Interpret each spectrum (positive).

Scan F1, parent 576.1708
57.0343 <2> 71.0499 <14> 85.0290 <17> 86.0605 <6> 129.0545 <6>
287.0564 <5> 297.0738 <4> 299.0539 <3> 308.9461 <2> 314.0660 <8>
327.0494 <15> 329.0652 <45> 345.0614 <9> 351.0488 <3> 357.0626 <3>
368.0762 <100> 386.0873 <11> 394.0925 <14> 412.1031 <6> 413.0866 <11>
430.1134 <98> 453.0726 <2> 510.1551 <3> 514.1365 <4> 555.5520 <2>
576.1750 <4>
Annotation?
Best ion formula, uncertain: C27H30NO13+. (p = 0.68). RT = 246 s.
Peak formulas, by exact mass: 576.1750 precursor | 430.1134 C21H20NO9+ | 413.0866 C21H17O9+ | 412.1031 C21H18NO8+ | 394.0925 C21H16NO7+ | 386.0873 C19H16NO8+ | 368.0762 C19H14NO7+ | 345.0614 C17H13O8+ | 329.0652 C17H13O7+ | 327.0494 C17H11O7+ | 314.0660 C16H12NO6+ | 287.0564 C15H11O6+ | 129.0545 C6H9O3+ | 86.0605 C4H8NO+ | 85.0290 C4H5O2+ | 71.0499 C4H7O+

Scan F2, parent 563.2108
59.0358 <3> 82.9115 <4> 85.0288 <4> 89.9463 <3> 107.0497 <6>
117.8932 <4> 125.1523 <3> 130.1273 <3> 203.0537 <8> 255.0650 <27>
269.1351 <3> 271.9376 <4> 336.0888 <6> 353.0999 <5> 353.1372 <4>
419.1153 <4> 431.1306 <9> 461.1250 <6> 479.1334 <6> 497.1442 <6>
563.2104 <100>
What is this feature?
Best ion formula, uncertain: C26H36NaO12+. A better scan would help confirm this. (p = 0.87). RT = 250 s.
Peak formulas, by exact mass: 563.2104 precursor | 431.1306 C20H24NaO9+ | 419.1153 C15H24NaO12+ | 353.1372 C19H22NaO5+ | 353.0999 C18H18NaO6+ | 269.1351 C12H22NaO5+ | 255.0650 C15H11O4+ | 203.0537 C6H12NaO6+ | 107.0497 C7H7O+ | 85.0288 C4H5O2+

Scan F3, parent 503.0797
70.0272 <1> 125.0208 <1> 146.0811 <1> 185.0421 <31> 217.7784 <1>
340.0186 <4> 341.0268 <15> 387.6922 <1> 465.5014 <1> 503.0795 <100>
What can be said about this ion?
Tentatively Myricetin-3-O-galactoside, O=c1c(OC2OC(CO)C(O)C(O)C2O)c(-c2cc(O)c(O)c(O)c2)oc2cc(O)cc(O)c12 or a related isomer (C21H20O13, [M+Na]+). (p = 0.65). RT = 253 s.
Peak formulas, by exact mass: 503.0795 precursor | 341.0268 C15H10NaO8+ | 340.0186 C15H9NaO8+• | 185.0421 C6H10NaO5+
Ranked candidates for C21H20O13 [M+Na]+: Myricetin-3-O-galactoside, O=c1c(OC2OC(CO)C(O)C(O)C2O)c(-c2cc(O)c(O)c(O)c2)oc2cc(O)cc(O)c12, p=65% | other, p=35%

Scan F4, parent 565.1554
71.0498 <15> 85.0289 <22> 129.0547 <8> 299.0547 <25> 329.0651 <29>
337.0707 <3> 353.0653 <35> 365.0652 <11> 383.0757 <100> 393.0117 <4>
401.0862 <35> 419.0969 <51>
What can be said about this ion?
Tentatively 6-C-[2-O-rhamnopyranosyl-(1''->2')]-xylopyranosylluteolin, CC1OC(OC2C(c3c(O)cc4oc(-c5ccc(O)c(O)c5)cc(=O)c4c3O)OCC(O)C2O)C(O)C(O)C1O or a related isomer (C26H28O14, [M+H]+). Class: Flavonoids. (p = 0.52). RT = 254 s.
Peak formulas, by exact mass: 419.0969 C20H19O10+ | 401.0862 C20H17O9+ | 383.0757 C20H15O8+ | 353.0653 C19H13O7+ | 329.0651 C17H13O7+ | 299.0547 C16H11O6+ | 129.0547 C6H9O3+ | 85.0289 C4H5O2+ | 71.0498 C4H7O+
Ranked candidates for C26H28O14 [M+H]+: CC1OC(OC2C(c3c(O)cc4oc(-c5ccc(O)c(O)c5)cc(=O)c4c3O)OC(CO)C2O)C(O)C(O)C1O, p=6% | 6-C-[2-O-rhamnopyranosyl-(1''->2')]-xylopyranosylluteolin, CC1OC(OC2C(c3c(O)cc4oc(-c5ccc(O)c(O)c5)cc(=O)c4c3O)OCC(O)C2O)C(O)C(O)C1O, p=4% | other, p=90%

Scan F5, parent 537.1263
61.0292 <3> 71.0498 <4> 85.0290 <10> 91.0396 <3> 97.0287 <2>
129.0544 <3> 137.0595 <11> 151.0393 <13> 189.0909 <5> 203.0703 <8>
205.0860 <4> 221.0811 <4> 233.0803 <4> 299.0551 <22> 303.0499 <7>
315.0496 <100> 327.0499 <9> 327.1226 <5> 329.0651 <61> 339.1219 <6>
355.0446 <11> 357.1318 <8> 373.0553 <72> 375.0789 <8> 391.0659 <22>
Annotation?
Best ion formula, uncertain: C24H25O14+. A better scan would help confirm this. (p = 0.60). RT = 260 s.
Peak formulas, by exact mass: 391.0659 C18H15O10+ | 373.0553 C18H13O9+ | 357.1318 C20H21O6+ | 355.0446 C18H11O8+ | 339.1219 C20H19O5+ | 329.0651 C17H13O7+ | 327.1226 C19H19O5+ | 327.0499 C17H11O7+ | 315.0496 C16H11O7+ | 303.0499 C15H11O7+ | 299.0551 C16H11O6+ | 221.0811 C12H13O4+ | 203.0703 C12H11O3+ | 189.0909 C12H13O2+ | 151.0393 C8H7O3+ | 137.0595 C8H9O2+ | 85.0290 C4H5O2+ | 71.0498 C4H7O+

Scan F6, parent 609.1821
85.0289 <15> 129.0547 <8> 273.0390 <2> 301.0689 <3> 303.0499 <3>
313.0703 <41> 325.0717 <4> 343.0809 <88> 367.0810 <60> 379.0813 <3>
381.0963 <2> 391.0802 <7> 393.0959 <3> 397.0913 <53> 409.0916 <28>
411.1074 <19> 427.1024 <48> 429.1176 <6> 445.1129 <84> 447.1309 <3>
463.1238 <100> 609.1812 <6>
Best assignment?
Tentatively COc1cc(-c2cc(=O)c3c(O)c(C4OC(CO)C(O)C(O)C4OC4OC(C)C(O)C(O)C4O)c(O)cc3o2)ccc1O or a related isomer (C28H32O15, [M+H]+). (p = 0.52). RT = 262 s.
Peak formulas, by exact mass: 609.1812 precursor | 463.1238 C22H23O11+ | 445.1129 C22H21O10+ | 429.1176 C22H21O9+ | 427.1024 C22H19O9+ | 411.1074 C22H19O8+ | 397.0913 C21H17O8+ | 367.0810 C20H15O7+ | 343.0809 C18H15O7+ | 325.0717 C18H13O6+ | 313.0703 C17H13O6+ | 129.0547 C6H9O3+ | 85.0289 C4H5O2+

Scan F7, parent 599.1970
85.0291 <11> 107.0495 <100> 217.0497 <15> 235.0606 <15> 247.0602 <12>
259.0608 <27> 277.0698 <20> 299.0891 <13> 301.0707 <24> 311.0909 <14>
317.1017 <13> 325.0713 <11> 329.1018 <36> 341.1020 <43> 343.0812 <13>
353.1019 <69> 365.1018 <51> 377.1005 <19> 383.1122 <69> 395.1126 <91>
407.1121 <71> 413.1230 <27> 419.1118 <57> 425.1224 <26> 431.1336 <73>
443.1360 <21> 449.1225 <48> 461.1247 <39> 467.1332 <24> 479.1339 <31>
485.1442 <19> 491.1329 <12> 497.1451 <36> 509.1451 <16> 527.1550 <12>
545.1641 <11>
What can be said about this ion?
Tentatively Phloretin + C-Hex, C-Hex, O=C(CCc1ccc(O)cc1)c1c(O)c(C2OC(CO)C(O)C(O)C2O)c(O)c(C2OC(CO)C(O)C(O)C2O)c1O (C27H34O15, [M+H]+). Class: Linear 1,3-diarylpropanoids. (p = 0.52). RT = 263 s.
Peak formulas, by exact mass: 545.1641 C27H29O12+ (3 H2O lost) | 527.1550 C27H27O11+ (H8O4 lost) | 509.1451 C27H25O10+ (H10O5 lost) | 497.1451 C26H25O10+ | 485.1442 C25H25O10+ | 479.1339 C26H23O9+ | 467.1332 C25H23O9+ | 449.1225 C25H21O8+ | 431.1336 C22H23O9+ | 419.1118 C24H19O7+ | 343.0812 C18H15O7+ | 341.1020 C19H17O6+ | 329.1018 C18H17O6+ | 325.0713 C18H13O6+ | 317.1017 C17H17O6+ | 311.0909 C18H15O5+ | 301.0707 C16H13O6+ | 277.0698 C14H13O6+ | 259.0608 C14H11O5+ | 247.0602 C13H11O5+ | 235.0606 C12H11O5+ | 217.0497 C12H9O4+ | 107.0495 C7H7O+ | 85.0291 C4H5O2+
Ranked candidates for C27H34O15 [M+H]+: Phloretin + C-Hex, C-Hex, O=C(CCc1ccc(O)cc1)c1c(O)c(C2OC(CO)C(O)C(O)C2O)c(O)c(C2OC(CO)C(O)C(O)C2O)c1O, p=52% | O=C(CCc1cc(C2OC(CO)C(O)C(O)C2O)c(O)c(C2OC(CO)C(O)C(O)C2O)c1)c1c(O)cc(O)cc1O, p=3% | other, p=45%

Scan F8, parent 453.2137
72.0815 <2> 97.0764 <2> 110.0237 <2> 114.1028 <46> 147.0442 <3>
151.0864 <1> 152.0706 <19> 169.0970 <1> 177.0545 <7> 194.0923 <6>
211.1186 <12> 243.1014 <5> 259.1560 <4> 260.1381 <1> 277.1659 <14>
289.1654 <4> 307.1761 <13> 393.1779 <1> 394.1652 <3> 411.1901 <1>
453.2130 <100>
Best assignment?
Tentative formulas, best first: C24H29N4O5+, score 0.82. The first would be C24H28N4O5 as [M+H]+. If C24H29N4O5+: main product ions: 394.1652 C23H24NO5+, 307.1761 C15H23N4O3+, 289.1654 C15H21N4O2+, 277.1659 C14H21N4O2+, 259.1560 C14H19N4O+, 243.1014 C15H15O3+, 211.1186 C9H15N4O2+, 194.0923 C9H12N3O2+, 177.0545 C10H9O3+, 152.0706 C8H10NO2+, 147.0442 C9H7O2+, 114.1028 C5H12N3+, 110.0237 C5H4NO2+, 72.0815 C4H10N+. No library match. RT = 268 s

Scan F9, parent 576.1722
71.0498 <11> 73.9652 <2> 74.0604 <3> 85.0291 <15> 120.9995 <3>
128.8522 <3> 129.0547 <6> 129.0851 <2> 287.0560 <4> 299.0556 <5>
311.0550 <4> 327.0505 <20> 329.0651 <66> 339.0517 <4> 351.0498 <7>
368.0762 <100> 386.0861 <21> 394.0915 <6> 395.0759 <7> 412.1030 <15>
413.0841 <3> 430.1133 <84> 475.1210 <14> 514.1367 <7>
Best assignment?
Best ion formula, uncertain: C27H30NO13+. (p = 0.68). RT = 269 s.
Peak formulas, by exact mass: 514.1367 C25H24NO11+ (C2H6O2 lost) | 430.1133 C21H20NO9+ | 412.1030 C21H18NO8+ | 395.0759 C21H15O8+ | 394.0915 C21H16NO7+ | 386.0861 C19H16NO8+ | 368.0762 C19H14NO7+ | 351.0498 C19H11O7+ | 329.0651 C17H13O7+ | 327.0505 C17H11O7+ | 311.0550 C17H11O6+ | 299.0556 C16H11O6+ | 287.0560 C15H11O6+ | 129.0547 C6H9O3+ | 85.0291 C4H5O2+ | 71.0498 C4H7O+

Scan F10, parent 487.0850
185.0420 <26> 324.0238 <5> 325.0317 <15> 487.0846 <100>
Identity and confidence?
Tentatively Hyperoside, O=c1c(OC2OC(CO)C(O)C(O)C2O)c(-c2ccc(O)c(O)c2)oc2cc(O)cc(O)c12 or a related isomer (C21H20O12, [M+Na]+). (p = 0.65). RT = 272 s.
Peak formulas, by exact mass: 487.0846 precursor | 325.0317 C15H10NaO7+ | 324.0238 C15H9NaO7+• | 185.0420 C6H10NaO5+
Ranked candidates for C21H20O12 [M+Na]+: Hyperoside, O=c1c(OC2OC(CO)C(O)C(O)C2O)c(-c2ccc(O)c(O)c2)oc2cc(O)cc(O)c12, p=65% | Isoquercitroside, O=c1c(OC2OC(C(O)CO)C(O)C2O)c(-c2ccc(O)c(O)c2)oc2cc(O)cc(O)c12, p=8% | other, p=27%

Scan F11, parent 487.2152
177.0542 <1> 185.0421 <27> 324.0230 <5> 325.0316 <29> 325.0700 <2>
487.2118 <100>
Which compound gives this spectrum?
Best ion formula, uncertain: C23H35O11+. A better scan would help confirm this. RT = 274 s

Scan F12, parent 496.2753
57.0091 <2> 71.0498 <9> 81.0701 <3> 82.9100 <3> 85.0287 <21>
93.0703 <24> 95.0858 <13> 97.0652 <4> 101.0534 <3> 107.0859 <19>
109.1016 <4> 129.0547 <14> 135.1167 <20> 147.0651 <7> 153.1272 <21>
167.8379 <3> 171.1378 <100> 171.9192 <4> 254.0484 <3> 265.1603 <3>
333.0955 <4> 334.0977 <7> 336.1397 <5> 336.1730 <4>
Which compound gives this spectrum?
Ion C22H42NO11+, likely [M+NH4]+ of C22H38O11; structure open. A better scan would help confirm this. (p = 0.92). RT = 275 s.
Peak formulas, by exact mass: 171.1378 C10H19O2+ | 153.1272 C10H17O+ | 147.0651 C6H11O4+ | 135.1167 C10H15+ | 129.0547 C6H9O3+ | 109.1016 C8H13+ | 107.0859 C8H11+ | 95.0858 C7H11+ | 93.0703 C7H9+ | 85.0287 C4H5O2+ | 71.0498 C4H7O+

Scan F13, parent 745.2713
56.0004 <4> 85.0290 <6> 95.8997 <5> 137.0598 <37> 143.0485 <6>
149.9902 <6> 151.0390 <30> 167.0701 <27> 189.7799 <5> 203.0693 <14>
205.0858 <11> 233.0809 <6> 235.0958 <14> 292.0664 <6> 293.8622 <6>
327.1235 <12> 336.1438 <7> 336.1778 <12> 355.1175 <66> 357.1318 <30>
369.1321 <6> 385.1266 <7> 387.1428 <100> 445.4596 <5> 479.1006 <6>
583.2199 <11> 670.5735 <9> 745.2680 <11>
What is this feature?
Precursor loses C6H10O5 to 583.2199. By mass alone: 85.0290 C4H5O2+. No confident formula. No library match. RT = 282 s

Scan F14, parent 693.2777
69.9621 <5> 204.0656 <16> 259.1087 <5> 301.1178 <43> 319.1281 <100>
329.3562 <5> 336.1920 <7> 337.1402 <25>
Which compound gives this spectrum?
Best ion formula, uncertain: C35H41N4O11+. (p = 0.74). RT = 287 s.
Peak formulas, by exact mass: 337.1402 C16H21N2O6+ | 336.1920 C17H26N3O4+ | 319.1281 C16H19N2O5+ | 301.1178 C16H17N2O4+ | 259.1087 C14H15N2O3+ | 204.0656 C11H10NO3+

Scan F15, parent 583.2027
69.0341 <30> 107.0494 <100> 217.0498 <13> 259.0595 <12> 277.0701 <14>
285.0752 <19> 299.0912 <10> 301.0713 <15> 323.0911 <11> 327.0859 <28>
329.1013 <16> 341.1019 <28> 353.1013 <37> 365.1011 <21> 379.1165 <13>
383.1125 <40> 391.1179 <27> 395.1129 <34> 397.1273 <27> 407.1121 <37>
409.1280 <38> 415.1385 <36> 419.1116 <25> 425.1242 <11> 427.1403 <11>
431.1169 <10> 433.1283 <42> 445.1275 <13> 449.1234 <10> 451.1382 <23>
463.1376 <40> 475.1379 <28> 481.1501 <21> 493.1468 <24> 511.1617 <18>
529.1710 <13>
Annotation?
Ion C27H35O14+, likely [M+H]+ of C27H34O14; structure open. (p = 0.83). RT = 293 s.
Peak formulas, by exact mass: 529.1710 C27H29O11+ (3 H2O lost) | 511.1617 C27H27O10+ (H8O4 lost) | 481.1501 C26H25O9+ | 463.1376 C26H23O8+ | 451.1382 C25H23O8+ | 449.1234 C25H21O8+ | 433.1283 C25H21O7+ | 431.1169 C18H23O12+ | 419.1116 C24H19O7+ | 415.1385 C22H23O8+ | 341.1019 C19H17O6+ | 329.1013 C18H17O6+ | 327.0859 C18H15O6+ | 301.0713 C16H13O6+ | 299.0912 C17H15O5+ | 285.0752 C16H13O5+ | 277.0701 C14H13O6+ | 259.0595 C14H11O5+ | 217.0498 C12H9O4+ | 107.0494 C7H7O+ | 69.0341 C4H5O+

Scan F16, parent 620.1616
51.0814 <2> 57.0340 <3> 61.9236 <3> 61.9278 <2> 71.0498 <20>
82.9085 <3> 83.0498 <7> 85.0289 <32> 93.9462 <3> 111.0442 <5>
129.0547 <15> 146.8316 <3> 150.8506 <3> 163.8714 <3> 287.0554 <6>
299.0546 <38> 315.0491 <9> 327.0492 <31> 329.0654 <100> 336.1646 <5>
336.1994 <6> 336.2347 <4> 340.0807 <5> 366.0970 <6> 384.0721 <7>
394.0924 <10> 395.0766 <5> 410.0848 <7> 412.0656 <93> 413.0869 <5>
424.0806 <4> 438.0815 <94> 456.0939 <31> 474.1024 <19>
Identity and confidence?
Precursor loses C6H10O4 to 474.1024. Tentative formulas, best first: C28H30NO15+, score 0.89. If C28H30NO15+: peaks explained: 474.1024 C22H20NO11+, 456.0939 C22H18NO10+, 438.0815 C22H16NO9+, 413.0869 C21H17O9+, 412.0656 C20H14NO9+, 395.0766 C21H15O8+, 394.0924 C21H16NO7+, 384.0721 C19H14NO8+, 366.0970 C20H16NO6+, 340.0807 C18H14NO6+, 329.0654 C17H13O7+, 327.0492 C17H11O7+, 315.0491 C16H11O7+, 299.0546 C16H11O6+, 287.0554 C15H11O6+, 129.0547 C6H9O3+, 111.0442 C6H7O2+, 85.0289 C4H5O2+, 83.0498 C5H7O+, 71.0498 C4H7O+. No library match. RT = 293 s

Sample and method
Organism or sample type: Senegalia roemeriana
MS platform: Orbitrap Fusion
Setting: botanical garden, adult live plants
Study: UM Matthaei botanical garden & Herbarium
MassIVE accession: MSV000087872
